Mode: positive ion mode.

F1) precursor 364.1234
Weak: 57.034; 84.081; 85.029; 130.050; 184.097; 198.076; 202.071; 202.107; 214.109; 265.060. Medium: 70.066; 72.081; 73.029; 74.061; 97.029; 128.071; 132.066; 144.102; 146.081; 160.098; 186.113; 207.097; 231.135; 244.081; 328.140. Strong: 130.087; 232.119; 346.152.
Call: Low-mass fragments fit 160.098 C7H14NO3+, 146.081 C6H12NO3+, 132.066 C5H10NO3+, 130.087 C6H12NO2+, 130.050 C5H8NO3+, 97.029 C5H5O2+, 85.029 C4H5O2+, 84.081 C5H10N+, 74.061 C3H8NO+, 73.029 C3H5O2+, 72.081 C4H10N+, 70.066 C4H8N+, 57.034 C3H5O+. No confident formula. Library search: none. Retention time: 200 s.

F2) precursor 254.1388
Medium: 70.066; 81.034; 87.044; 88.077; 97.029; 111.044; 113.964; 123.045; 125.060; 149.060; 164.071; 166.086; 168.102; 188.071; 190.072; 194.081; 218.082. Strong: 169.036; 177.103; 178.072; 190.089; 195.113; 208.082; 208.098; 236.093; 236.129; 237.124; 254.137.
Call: Ion C13H20NO4+, likely [M+H]+ of C13H19NO4; structure open. Retention time: 211 s.

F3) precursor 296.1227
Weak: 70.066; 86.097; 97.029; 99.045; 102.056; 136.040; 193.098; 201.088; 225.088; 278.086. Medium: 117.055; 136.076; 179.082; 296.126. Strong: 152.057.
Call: Low-mass fragments fit 136.076 C8H10NO+, 117.055 C5H9O3+, 102.056 C4H8NO2+, 99.045 C5H7O2+, 86.097 C5H12N+, 70.066 C4H8N+. No confident formula. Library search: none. Retention time: 204 s.

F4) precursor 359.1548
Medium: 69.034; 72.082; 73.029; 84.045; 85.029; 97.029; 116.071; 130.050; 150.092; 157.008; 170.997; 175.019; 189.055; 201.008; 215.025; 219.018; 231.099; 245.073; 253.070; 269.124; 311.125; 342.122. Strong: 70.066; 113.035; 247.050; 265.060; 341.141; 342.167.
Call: Low-mass fragments fit 150.092 C9H12NO+, 130.050 C5H8NO3+, 116.071 C5H10NO2+, 113.035 C4H5N2O2+, 97.029 C5H5O2+, 85.029 C4H5O2+, 84.045 C4H6NO+, 73.029 C3H5O2+, 72.082 C4H10N+, 70.066 C4H8N+, 69.034 C4H5O+. No confident formula. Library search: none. Retention time: 201 s.

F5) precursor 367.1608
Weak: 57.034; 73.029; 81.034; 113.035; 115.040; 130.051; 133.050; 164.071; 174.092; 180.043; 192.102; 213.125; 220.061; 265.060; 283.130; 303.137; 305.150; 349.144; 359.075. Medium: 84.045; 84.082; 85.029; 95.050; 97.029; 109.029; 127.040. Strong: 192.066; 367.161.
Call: Low-mass fragments fit 133.050 C5H9O4+, 130.051 C5H8NO3+, 127.040 C6H7O3+, 115.040 C5H7O3+, 113.035 C4H5N2O2+, 109.029 C6H5O2+, 97.029 C5H5O2+, 95.050 C6H7O+, 85.029 C4H5O2+, 84.082 C5H10N+, 84.045 C4H6NO+, 81.034 C5H5O+, 73.029 C3H5O2+, 57.034 C3H5O+. Candidate ion formulas, none certain: C16H23N4O6+ (score 0.28, explains 92%). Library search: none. Retention time: 203 s.

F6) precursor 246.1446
Weak: 73.029 [C3H5O2+]; 80.050 [C5H6N+]; 81.034 [C5H5O+]; 84.045 [C4H6NO+]; 85.029 [C4H5O2+]; 95.061 [C5H7N2+]; 107.061 [C6H7N2+]; 115.039; 138.055 [C7H8NO2+]; 175.107; 199.019; 228.124. Medium: 72.082 [C4H10N+]; 126.055 [C6H8NO2+]; 143.118 [C7H15N2O+]; 168.066 [C8H10NO3+ (C2H10N2O lost)]; 218.093; 228.079. Strong: 113.035 [C4H5N2O2+]; 114.039; 174.103 [C10H12N3+ (H8O4 lost)]; 200.081; 202.098.
Call: Ion C10H20N3O4+, likely [M+H]+ of C10H19N3O4; structure open. This scan alone may not settle the call. Retention time: 201 s.

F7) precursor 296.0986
Weak: 84.082 [C5H10N+]; 85.029 [C4H5O2+]; 86.097; 96.045 [C5H6NO+]; 97.029 [C5H5O2+]; 99.045 [C5H7O2+]; 102.056 [C4H8NO2+]; 136.040 [C7H6NO2+]; 193.097; 201.088 [C8H13N2O4+ (C3HN3O lost)]; 207.077 [C10H11N2O3+ (CH3N3O2 lost)]; 225.088 [C10H13N2O4+ (CHN3O lost)]; 232.081; 242.998; 278.085. Medium: 70.066 [C4H8N+]; 117.055 [C5H9O3+]; 136.076 [C8H10NO+]. Strong: 152.057 [C5H6N5O+]; 179.082 [C9H11N2O2+]; 296.100 [precursor].
Call: Ion C11H14N5O5+, likely [M+H]+ of C11H13N5O5; structure open. Retention time: 203 s.

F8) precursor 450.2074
Weak: 97.029 [C5H5O2+]; 127.039 [C6H7O3+]; 146.082 [C6H12NO3+]; 288.108. Medium: 85.029 [C4H5O2+]; 108.045 [C6H6NO+]; 145.050 [C6H9O4+]. Strong: 126.056 [C6H8NO2+].
Call: Tentative composition C18H32N3O10+. Another ion of the same compound would help confirm this. Retention time: 199 s.

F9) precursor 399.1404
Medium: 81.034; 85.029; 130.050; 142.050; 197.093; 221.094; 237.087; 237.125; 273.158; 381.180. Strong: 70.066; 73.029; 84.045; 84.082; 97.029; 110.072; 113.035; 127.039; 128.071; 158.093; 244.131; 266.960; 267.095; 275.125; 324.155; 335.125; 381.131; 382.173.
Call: Precursor loses H2O to 381.131. Low-mass fragments fit 158.093 C6H12N3O2+, 142.050 C6H8NO3+, 130.050 C5H8NO3+, 128.071 C6H10NO2+, 113.035 C4H5N2O2+, 110.072 C5H8N3+, 97.029 C5H5O2+, 85.029 C4H5O2+, 84.082 C5H10N+, 84.045 C4H6NO+, 81.034 C5H5O+, 73.029 C3H5O2+, 70.066 C4H8N+. No confident formula. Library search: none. Retention time: 203 s.

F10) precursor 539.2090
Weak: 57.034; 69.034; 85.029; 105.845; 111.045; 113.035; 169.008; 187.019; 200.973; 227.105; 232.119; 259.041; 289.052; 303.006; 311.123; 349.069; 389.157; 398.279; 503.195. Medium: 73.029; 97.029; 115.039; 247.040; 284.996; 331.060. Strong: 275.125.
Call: Low-mass fragments fit 115.039 C5H7O3+, 113.035 C4H5N2O2+, 97.029 C5H5O2+, 85.029 C4H5O2+, 73.029 C3H5O2+, 69.034 C4H5O+. No confident formula. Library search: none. Retention time: 200 s.

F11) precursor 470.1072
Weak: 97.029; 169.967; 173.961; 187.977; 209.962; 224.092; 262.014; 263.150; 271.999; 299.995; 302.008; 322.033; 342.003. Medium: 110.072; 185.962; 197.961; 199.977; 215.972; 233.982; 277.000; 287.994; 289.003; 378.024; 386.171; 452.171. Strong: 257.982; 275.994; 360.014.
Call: Probably not a sample metabolite as such: iron adduct ion, FeC16H30O12+. Retention time: 204 s.

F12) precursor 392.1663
Weak: 111.044 [C6H7O2+]; 113.035 [C4H5N2O2+]; 127.039 [C6H7O3+]; 130.050 [C5H8NO3+]; 142.087 [C7H12NO2+]; 148.061 [C5H10NO4+]. Medium: 70.066 [C4H8N+]; 72.082 [C4H10N+]; 81.034 [C5H5O+]; 85.029 [C4H5O2+]; 97.029 [C5H5O2+]; 128.071 [C6H10NO2+]; 130.087 [C6H12NO2+]; 146.082 [C6H12NO3+]; 160.097 [C7H14NO3+]; 184.109 [C8H14N3O2+]; 212.092 [C10H14NO4+]; 230.105; 231.134 [C10H19N2O4+]; 262.119 [C13H16N3O3+]; 320.124; 326.145; 328.147; 346.160; 356.142; 374.148. Strong: 213.124 [C10H17N2O3+]; 308.125 [C14H18N3O5+ (CH8O4 lost)].
Call: Tentative composition C15H26N3O9+. Another ion of the same compound would help confirm this. Retention time: 204 s.

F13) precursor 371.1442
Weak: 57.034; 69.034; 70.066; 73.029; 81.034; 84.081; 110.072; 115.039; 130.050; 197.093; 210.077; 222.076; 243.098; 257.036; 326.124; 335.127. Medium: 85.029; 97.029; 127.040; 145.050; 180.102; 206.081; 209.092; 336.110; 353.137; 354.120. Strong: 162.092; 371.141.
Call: Precursor loses NH3 to 354.120, CH3NO to 326.124, C6H10O5 to 209.092. Candidate ion formulas, none certain: C16H23N2O8+ (score 0.87, explains 80%). Top candidate: [M+H]+ of C16H22N2O8. Assuming C16H23N2O8+: main product ions: 354.120 C16H20NO8+, 353.137 C16H21N2O7+, 336.110 C16H18NO7+, 326.124 C15H20NO7+, 222.076 C11H12NO4+, 210.077 C10H12NO4+, 206.081 C11H12NO3+, 197.093 C9H13N2O3+, 180.102 C10H14NO2+, 162.092 C10H12NO+, 145.050 C6H9O4+, 130.050 C5H8NO3+, 127.040 C6H7O3+, 115.039 C5H7O3+, 97.029 C5H5O2+, 85.029 C4H5O2+, 84.081 C5H10N+, 81.034 C5H5O+, 73.029 C3H5O2+, 70.066 C4H8N+, 69.034 C4H5O+, 57.034 C3H5O+. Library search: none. Retention time: 207 s.

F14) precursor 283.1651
Weak: 70.066 [C4H8N+]; 97.029 [C5H5O2+]; 120.066 [C4H10NO3+]; 137.047; 169.036; 188.092 [C8H14NO4+ (C6H9N lost)]; 193.134 [C11H17N2O+ (C3H6O3 lost)]; 237.088; 266.105. Medium: 96.045 [C5H6NO+]. Strong: 136.076 [C8H10NO+]; 283.167 [precursor].
Call: Tentative composition C14H23N2O4+. Retention time: 205 s.

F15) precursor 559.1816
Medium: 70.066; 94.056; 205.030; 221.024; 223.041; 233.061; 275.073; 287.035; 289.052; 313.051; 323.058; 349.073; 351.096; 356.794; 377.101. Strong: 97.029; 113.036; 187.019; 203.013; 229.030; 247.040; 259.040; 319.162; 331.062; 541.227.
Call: Low-mass fragments fit 113.036 C4H5N2O2+, 97.029 C5H5O2+, 70.066 C4H8N+. No confident formula. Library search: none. Retention time: 204 s.

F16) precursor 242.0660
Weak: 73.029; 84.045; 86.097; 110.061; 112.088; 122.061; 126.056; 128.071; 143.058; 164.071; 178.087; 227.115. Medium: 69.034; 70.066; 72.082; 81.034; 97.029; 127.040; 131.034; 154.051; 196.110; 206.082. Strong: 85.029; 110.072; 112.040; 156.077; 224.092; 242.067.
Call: Low-mass fragments fit 154.051 C7H8NO3+, 128.071 C6H10NO2+, 127.040 C6H7O3+, 126.056 C6H8NO2+, 122.061 C7H8NO+, 112.040 C5H6NO2+, 110.072 C5H8N3+, 110.061 C6H8NO+, 97.029 C5H5O2+, 86.097 C5H12N+, 85.029 C4H5O2+, 84.045 C4H6NO+, 81.034 C5H5O+, 73.029 C3H5O2+, 72.082 C4H10N+, 70.066 C4H8N+, 69.034 C4H5O+. No confident formula. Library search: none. Retention time: 204 s.

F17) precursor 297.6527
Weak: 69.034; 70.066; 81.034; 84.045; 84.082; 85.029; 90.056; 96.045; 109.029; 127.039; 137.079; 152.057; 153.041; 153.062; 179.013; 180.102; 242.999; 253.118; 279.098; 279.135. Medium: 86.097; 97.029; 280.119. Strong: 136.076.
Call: Low-mass fragments fit 97.029 C5H5O2+, 90.056 C3H8NO2+, 86.097 C5H12N+, 85.029 C4H5O2+, 84.082 C5H10N+, 84.045 C4H6NO+, 81.034 C5H5O+, 70.066 C4H8N+, 69.034 C4H5O+. No confident formula. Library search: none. Retention time: 204 s.

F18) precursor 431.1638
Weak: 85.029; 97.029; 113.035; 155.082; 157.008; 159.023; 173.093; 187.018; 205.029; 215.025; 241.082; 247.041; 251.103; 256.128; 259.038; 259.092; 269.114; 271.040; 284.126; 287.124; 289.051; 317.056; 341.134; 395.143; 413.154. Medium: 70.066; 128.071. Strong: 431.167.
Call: Precursor loses H2O to 413.154, C6H12O6 to 251.103. Low-mass fragments fit 173.093 C7H13N2O3+, 155.082 C7H11N2O2+, 128.071 C6H10NO2+, 113.035 C4H5N2O2+, 97.029 C5H5O2+, 85.029 C4H5O2+, 70.066 C4H8N+. No confident formula. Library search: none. Retention time: 199 s.

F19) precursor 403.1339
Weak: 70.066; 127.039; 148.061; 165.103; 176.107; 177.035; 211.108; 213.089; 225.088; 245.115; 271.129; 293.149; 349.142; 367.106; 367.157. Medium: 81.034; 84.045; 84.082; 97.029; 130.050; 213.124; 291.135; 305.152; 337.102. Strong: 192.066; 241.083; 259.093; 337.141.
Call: Precursor loses C6H10O5 to 241.083. Low-mass fragments fit 165.103 C9H13N2O+, 148.061 C5H10NO4+, 130.050 C5H8NO3+, 127.039 C6H7O3+, 97.029 C5H5O2+, 84.082 C5H10N+, 84.045 C4H6NO+, 81.034 C5H5O+, 70.066 C4H8N+. Candidate ion formulas, none certain: C16H23N2O10+ (score 0.42, explains 92%). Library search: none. Retention time: 209 s.

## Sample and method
Source given for the study: cereal vinegar sediment (food)
MS platform: Q Exactive HF-X
Method: positive mode, HSS T3, Q Exactive HF-X
Material: cereal vinegar sediment
Extract: 80% methanol
Dataset: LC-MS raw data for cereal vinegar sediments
Keywords: cereal vinegar sediment, LC-MS
MassIVE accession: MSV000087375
